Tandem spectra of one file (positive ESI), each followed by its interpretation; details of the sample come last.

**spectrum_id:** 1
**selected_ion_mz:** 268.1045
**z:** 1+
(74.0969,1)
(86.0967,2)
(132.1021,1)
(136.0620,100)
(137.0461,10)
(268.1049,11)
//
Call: Tentatively Adenosine, Nc1ncnc2c1ncn2C1OC(CO)C(O)C1O or a related isomer (C10H13N5O4, [M+H]+). Retention 43 s.
Candidates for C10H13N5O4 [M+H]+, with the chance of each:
- Adenosine, Nc1ncnc2c1ncn2C1OC(CO)C(O)C1O 34%
- 2-(6-aminopurin-9-yl)-5-methoxyoxolane-3,4-diol, COC1OC(n2cnc3c(N)ncnc32)C(O)C1O 6%
- 2-(hydroxymethyl)-5-(2-imino-1H-purin-9-yl)oxolane-3,4-diol, N=c1nc2c(c[nH]1)ncn2C1OC(CO)C(O)C1O 5%
- 2-(6-aminopurin-9-yl)oxane-3,4,5-triol, Nc1ncnc2c1ncn2C1OCC(O)C(O)C1O 3%
- something else 52%
Peak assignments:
- 268.1049 = precursor
- 137.0461 = C5H5N4O+
- 136.0620 = C5H6N5+

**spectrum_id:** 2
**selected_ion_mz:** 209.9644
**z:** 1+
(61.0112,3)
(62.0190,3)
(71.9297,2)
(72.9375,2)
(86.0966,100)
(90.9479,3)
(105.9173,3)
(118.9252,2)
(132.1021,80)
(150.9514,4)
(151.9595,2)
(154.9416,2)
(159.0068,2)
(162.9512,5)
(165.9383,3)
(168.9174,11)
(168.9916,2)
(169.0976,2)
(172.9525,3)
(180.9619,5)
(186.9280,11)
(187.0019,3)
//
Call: Likely inorganic or metal-containing ion. Retention 45 s.

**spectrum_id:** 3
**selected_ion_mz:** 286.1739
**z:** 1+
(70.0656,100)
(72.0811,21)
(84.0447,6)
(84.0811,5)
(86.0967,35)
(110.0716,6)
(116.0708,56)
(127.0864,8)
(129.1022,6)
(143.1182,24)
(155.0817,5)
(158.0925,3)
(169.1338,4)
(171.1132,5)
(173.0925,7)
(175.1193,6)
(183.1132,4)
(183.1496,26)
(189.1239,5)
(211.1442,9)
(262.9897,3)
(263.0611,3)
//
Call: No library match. No formula scored well. Fragments with one fitting formula: 143.1182 C7H15N2O+, 129.1022 C6H13N2O+, 116.0708 C5H10NO2+, 86.0967 C5H12N+, 84.0811 C5H10N+, 84.0447 C4H6NO+, 72.0811 C4H10N+, 70.0656 C4H8N+. Commonly read as 86.0967 (leucine or isoleucine immonium), 70.0656 (proline immonium), though other structures fit. Retention 64 s.

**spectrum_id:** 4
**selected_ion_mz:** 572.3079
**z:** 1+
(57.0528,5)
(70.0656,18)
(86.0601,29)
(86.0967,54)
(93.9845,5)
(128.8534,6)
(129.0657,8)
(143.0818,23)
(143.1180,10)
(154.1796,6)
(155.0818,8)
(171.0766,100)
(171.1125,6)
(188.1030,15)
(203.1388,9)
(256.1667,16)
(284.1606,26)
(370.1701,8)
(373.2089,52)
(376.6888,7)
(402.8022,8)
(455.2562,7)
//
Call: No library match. No formula scored well. Fragments with one fitting formula: 171.0766 C7H11N2O3+, 155.0818 C7H11N2O2+, 143.1180 C7H15N2O+, 143.0818 C6H11N2O2+, 129.0657 C5H9N2O2+, 86.0967 C5H12N+, 86.0601 C4H8NO+, 70.0656 C4H8N+. Commonly read as 86.0967 (leucine or isoleucine immonium), 70.0656 (proline immonium), though other structures fit. Retention 90 s.

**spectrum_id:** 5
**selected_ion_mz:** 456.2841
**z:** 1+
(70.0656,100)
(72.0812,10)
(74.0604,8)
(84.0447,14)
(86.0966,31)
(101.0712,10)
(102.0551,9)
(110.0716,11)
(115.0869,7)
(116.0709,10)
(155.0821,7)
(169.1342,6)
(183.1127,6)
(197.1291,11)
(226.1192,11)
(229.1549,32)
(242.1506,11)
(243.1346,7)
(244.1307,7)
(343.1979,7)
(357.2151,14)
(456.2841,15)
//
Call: Ion formula probably C21H38N5O6+. Retention 235 s.
Peak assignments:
- 456.2841 = precursor
- 343.1979 = C15H27N4O5+
- 243.1346 = C11H19N2O4+
- 242.1506 = C11H20N3O3+
- 229.1549 = C11H21N2O3+
- 226.1192 = C10H16N3O3+
- 197.1291 = C10H17N2O2+
- 183.1127 = C9H15N2O2+
- 169.1342 = C9H17N2O+
- 155.0821 = C7H11N2O2+
- 116.0709 = C5H10NO2+
- 115.0869 = C5H11N2O+
- 110.0716 = C5H8N3+
- 102.0551 = C4H8NO2+
- 101.0712 = C4H9N2O+
- 86.0966 = C5H12N+
- 84.0447 = C4H6NO+
- 74.0604 = C3H8NO+
- 72.0812 = C4H10N+
- 70.0656 = C4H8N+

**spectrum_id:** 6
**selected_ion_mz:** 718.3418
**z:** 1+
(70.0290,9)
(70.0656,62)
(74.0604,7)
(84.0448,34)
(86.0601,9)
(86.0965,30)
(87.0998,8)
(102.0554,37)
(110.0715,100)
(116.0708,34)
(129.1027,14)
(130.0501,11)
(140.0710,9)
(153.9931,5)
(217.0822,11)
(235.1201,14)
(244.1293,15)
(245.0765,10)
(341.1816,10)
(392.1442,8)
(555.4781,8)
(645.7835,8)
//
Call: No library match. No formula scored well. Fragments with one fitting formula: 140.0710 C7H10NO2+, 130.0501 C5H8NO3+, 129.1027 C6H13N2O+, 116.0708 C5H10NO2+, 110.0715 C5H8N3+, 102.0554 C4H8NO2+, 86.0965 C5H12N+, 86.0601 C4H8NO+, 84.0448 C4H6NO+, 74.0604 C3H8NO+, 70.0656 C4H8N+, 70.0290 C3H4NO+. Commonly read as 110.0715 (histidine immonium), 86.0965 (leucine or isoleucine immonium), 84.0448 (glutamate or glutamine fragment), though other structures fit. Retention 267 s.

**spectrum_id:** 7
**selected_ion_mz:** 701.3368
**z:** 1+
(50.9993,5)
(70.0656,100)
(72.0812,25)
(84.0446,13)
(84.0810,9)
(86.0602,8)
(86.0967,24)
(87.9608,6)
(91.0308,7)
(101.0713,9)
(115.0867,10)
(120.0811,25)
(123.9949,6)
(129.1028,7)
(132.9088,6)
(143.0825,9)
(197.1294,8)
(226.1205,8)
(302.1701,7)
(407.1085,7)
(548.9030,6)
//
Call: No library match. No formula scored well. Fragments with one fitting formula: 129.1028 C6H13N2O+, 120.0811 C8H10N+, 115.0867 C5H11N2O+, 101.0713 C4H9N2O+, 86.0967 C5H12N+, 86.0602 C4H8NO+, 84.0810 C5H10N+, 84.0446 C4H6NO+, 72.0812 C4H10N+, 70.0656 C4H8N+. Commonly read as 120.0811 (phenylalanine immonium), 86.0967 (leucine or isoleucine immonium), 70.0656 (proline immonium), though other structures fit. Retention 292 s.

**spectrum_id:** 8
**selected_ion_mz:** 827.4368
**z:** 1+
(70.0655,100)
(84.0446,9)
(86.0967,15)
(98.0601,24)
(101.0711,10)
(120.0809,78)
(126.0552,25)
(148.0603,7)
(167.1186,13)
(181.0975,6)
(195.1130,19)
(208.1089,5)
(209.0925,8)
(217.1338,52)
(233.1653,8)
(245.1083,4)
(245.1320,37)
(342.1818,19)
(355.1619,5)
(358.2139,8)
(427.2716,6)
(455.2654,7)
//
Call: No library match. No formula scored well. Fragments with one fitting formula: 167.1186 C9H15N2O+, 126.0552 C6H8NO2+, 120.0809 C8H10N+, 101.0711 C4H9N2O+, 98.0601 C5H8NO+, 86.0967 C5H12N+, 84.0446 C4H6NO+, 70.0655 C4H8N+. Commonly read as 120.0809 (phenylalanine immonium), 70.0655 (proline immonium), though other structures fit. Retention 352 s.

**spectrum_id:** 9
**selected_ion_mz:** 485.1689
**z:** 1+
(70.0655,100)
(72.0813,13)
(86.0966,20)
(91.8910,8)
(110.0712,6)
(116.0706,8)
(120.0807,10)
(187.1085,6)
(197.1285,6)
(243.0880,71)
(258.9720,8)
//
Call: [2M+H]+ of C12H10N4O2, probably lumichrome, Cc1cc2nc3[nH]c(=O)[nH]c(=O)c3nc2cc1C. Class: Pteridines and derivatives. Another ion of the same compound would help confirm this. Retention 355 s.
Peak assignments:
- 243.0880 = C12H11N4O2+
- 120.0807 = C8H10N+
- 116.0706 = C5H10NO2+
- 110.0712 = C5H8N3+
- 72.0813 = C4H10N+
- 70.0655 = C4H8N+

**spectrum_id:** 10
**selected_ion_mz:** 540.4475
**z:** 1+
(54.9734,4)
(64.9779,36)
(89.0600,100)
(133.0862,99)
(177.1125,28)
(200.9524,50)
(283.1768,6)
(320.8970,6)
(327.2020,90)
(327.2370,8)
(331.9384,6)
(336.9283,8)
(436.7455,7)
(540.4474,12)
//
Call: Tentatively CCCCCCCCCCCCCCOCCOCCOCCOCCOCCOCCOCCO or a related isomer (C28H58O8, [M+NH4]+). Class: Organooxygen compounds. This scan alone may not settle the call. Retention 686 s.
Candidates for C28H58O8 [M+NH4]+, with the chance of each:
- CCCCCCCCCCCCCCOCCOCCOCCOCCOCCOCCOCCO 56%
- something else 44%
Peak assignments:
- 540.4474 = precursor
- 327.2020 = C14H31O8+

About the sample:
Sample origin: E. coli strain K12
Mass spectrometer: Q Exactive
Method: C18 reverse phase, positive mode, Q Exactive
Setting: anaerobic culture
Time: 120 h
Extract: methanol-water (1:1)
Medium: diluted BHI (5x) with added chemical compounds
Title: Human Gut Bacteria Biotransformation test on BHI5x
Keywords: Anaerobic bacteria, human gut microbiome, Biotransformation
